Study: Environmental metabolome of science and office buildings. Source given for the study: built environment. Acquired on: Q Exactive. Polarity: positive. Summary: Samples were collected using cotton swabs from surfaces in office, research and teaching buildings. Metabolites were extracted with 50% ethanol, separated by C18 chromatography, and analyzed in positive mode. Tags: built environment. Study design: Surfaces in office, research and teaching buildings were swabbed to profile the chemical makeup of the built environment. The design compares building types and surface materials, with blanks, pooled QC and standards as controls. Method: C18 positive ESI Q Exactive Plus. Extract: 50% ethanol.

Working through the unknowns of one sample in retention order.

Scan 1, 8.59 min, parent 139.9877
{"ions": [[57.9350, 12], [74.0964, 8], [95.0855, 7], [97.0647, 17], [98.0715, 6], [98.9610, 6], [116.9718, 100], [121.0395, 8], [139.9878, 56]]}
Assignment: Reads as inorganic or metal-containing ion. A better scan would help confirm this. (p = 0.78)

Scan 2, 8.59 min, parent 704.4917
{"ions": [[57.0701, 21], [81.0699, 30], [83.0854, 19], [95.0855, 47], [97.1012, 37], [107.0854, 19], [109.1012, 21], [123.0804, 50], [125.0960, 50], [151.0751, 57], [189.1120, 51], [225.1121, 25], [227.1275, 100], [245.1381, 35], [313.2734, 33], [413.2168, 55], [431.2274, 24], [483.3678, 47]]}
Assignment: Tentative composition C37H70NO11+.
Fragment ions: 57.0701 C4H9+; 81.0699 C6H9+; 83.0854 C6H11+; 95.0855 C7H11+; 97.1012 C7H13+; 107.0854 C8H11+; 109.1012 C8H13+; 151.0751 C9H11O2+; 189.1120 C9H17O4+; 225.1121 C12H17O4+; 227.1275 C12H19O4+; 245.1381 C12H21O5+; 313.2734 C19H37O3+; 431.2274 C21H35O9+; 483.3678 C28H51O6+

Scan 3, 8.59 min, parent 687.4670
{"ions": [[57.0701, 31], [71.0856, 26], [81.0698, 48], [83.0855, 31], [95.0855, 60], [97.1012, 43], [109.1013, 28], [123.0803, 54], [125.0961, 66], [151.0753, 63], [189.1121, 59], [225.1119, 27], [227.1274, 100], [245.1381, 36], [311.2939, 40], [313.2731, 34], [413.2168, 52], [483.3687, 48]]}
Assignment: Tentative composition C37H67O11+.
Fragment ions: 57.0701 C4H9+; 71.0856 C5H11+; 81.0698 C6H9+; 83.0855 C6H11+; 95.0855 C7H11+; 97.1012 C7H13+; 109.1013 C8H13+; 151.0753 C9H11O2+; 189.1121 C9H17O4+; 225.1119 C12H17O4+; 227.1274 C12H19O4+; 245.1381 C12H21O5+; 311.2939 C20H39O2+; 313.2731 C19H37O3+; 413.2168 C21H33O8+; 483.3687 C28H51O6+

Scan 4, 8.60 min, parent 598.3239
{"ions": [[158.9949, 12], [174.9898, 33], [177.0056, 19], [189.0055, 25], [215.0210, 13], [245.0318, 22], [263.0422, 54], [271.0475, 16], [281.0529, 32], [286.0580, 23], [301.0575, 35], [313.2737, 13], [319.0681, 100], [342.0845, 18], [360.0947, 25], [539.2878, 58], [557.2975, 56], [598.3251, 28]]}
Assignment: Not annotated.

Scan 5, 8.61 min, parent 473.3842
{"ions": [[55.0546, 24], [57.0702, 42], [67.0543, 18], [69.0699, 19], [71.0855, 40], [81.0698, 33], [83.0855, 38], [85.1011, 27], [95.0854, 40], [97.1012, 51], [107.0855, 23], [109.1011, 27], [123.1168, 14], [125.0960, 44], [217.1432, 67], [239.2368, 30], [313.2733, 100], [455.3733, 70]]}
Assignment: Tentative composition C27H53O6+.
Fragment ions: 55.0546 C4H7+; 57.0702 C4H9+; 67.0543 C5H7+; 69.0699 C5H9+; 71.0855 C5H11+; 81.0698 C6H9+; 83.0855 C6H11+; 85.1011 C6H13+; 95.0854 C7H11+; 97.1012 C7H13+; 107.0855 C8H11+; 109.1011 C8H13+; 123.1168 C9H15+; 217.1432 C11H21O4+; 239.2368 C16H31O+; 313.2733 C19H37O3+ (C8H16O3 lost); 455.3733 C27H51O5+ (H2O lost)

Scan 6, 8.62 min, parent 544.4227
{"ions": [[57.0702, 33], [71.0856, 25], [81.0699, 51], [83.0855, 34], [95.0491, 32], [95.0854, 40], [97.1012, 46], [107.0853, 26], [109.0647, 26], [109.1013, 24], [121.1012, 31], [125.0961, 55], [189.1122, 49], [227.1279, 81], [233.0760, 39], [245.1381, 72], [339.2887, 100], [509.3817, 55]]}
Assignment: Tentative composition C30H58NO7+.
Fragment ions: 57.0702 C4H9+; 71.0856 C5H11+; 81.0699 C6H9+; 83.0855 C6H11+; 95.0491 C6H7O+; 95.0854 C7H11+; 97.1012 C7H13+; 107.0853 C8H11+; 109.0647 C7H9O+; 109.1013 C8H13+; 189.1122 C9H17O4+; 227.1279 C12H19O4+; 245.1381 C12H21O5+; 339.2887 C21H39O3+; 509.3817 C30H53O6+ (H2O + NH3 lost)

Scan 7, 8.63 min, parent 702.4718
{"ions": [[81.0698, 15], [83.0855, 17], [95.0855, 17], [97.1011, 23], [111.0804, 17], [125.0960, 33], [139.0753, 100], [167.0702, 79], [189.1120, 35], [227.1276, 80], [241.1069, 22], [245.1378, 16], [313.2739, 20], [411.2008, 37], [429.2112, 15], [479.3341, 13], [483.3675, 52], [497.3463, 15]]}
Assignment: Tentative formulas, best first: C36H68N3O8S+, score 0.83. Assuming C36H68N3O8S+: main product ions: 497.3463 C28H49O7+, 483.3675 C28H51O6+, 411.2008 C21H31O8+, 313.2739 C19H37O3+, 245.1378 C12H21O5+, 241.1069 C12H17O5+, 227.1276 C12H19O4+, 189.1120 C9H17O4+, 167.0702 C9H11O3+, 139.0753 C8H11O2+, 111.0804 C7H11O+, 97.1011 C7H13+, 95.0855 C7H11+, 83.0855 C6H11+, 81.0698 C6H9+.

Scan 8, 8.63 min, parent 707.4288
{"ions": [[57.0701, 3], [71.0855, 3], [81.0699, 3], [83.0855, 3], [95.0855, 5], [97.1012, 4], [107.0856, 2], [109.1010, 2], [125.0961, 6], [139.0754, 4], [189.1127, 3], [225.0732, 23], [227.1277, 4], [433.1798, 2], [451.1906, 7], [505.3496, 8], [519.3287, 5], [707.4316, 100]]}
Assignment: Low-mass fragments fit 139.0754 C8H11O2+, 109.1010 C8H13+, 107.0856 C8H11+, 97.1012 C7H13+, 95.0855 C7H11+, 83.0855 C6H11+, 81.0699 C6H9+, 71.0855 C5H11+, 57.0701 C4H9+.
